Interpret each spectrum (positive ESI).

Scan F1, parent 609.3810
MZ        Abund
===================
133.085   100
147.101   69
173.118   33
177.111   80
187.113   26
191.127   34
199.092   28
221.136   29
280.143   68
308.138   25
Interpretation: Small ions: 173.118 C9H17O3+. Formula: undetermined. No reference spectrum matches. Eluted at 6.9 min.

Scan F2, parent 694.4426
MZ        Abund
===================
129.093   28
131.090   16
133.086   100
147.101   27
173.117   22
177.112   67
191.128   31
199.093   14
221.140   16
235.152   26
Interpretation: Small ions: 147.101 C7H15O3+, 133.086 C6H13O3+. Often a marker: 133.086 (polyethylene glycol unit); isomers are possible. Formula: undetermined. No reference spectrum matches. Eluted at 7.0 min.

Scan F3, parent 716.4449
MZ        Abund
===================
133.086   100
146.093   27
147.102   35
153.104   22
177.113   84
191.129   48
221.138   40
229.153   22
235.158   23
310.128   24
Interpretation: Small ions: 147.102 C7H15O3+, 133.086 C6H13O3+. Often a marker: 133.086 (polyethylene glycol unit); isomers are possible. Formula: undetermined. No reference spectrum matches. Eluted at 7.0 min.

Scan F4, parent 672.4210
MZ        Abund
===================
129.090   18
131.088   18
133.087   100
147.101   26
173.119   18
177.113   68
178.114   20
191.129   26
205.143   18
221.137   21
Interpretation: Formula: undetermined. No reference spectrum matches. Eluted at 7.0 min.

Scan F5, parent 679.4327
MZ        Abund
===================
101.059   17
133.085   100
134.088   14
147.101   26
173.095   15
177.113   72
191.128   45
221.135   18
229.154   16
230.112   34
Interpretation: Formula: undetermined. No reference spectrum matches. Eluted at 7.0 min.

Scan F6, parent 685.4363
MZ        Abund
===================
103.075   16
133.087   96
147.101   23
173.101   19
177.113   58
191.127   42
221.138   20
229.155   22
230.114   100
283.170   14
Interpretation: Small ions: 147.101 C7H15O3+. Formula: undetermined. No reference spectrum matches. Eluted at 7.0 min.

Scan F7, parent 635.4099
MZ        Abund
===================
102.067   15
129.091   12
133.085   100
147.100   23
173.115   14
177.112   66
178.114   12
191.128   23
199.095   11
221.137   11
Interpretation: Small ions: 129.091 C7H13O2+. Formula: undetermined. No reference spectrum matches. Eluted at 7.0 min.

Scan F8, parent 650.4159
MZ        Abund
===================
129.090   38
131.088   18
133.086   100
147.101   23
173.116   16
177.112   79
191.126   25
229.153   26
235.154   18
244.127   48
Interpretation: Small ions: 133.086 C6H13O3+. Often a marker: 133.086 (polyethylene glycol unit); isomers are possible. Formula: undetermined. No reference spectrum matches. Eluted at 7.0 min.

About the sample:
Source: Cutibacterium acnes
Acquired on: maXis
Preparation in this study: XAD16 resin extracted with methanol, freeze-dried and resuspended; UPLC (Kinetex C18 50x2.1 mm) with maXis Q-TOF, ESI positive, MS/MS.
Extract: methanol-water (4:1)
Treatment: monoculture
Material: culture XAD16 extract
Strain: KPA171202
Method: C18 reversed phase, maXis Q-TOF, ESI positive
Medium: BHI with XAD16
Setting: anaerobic
Project: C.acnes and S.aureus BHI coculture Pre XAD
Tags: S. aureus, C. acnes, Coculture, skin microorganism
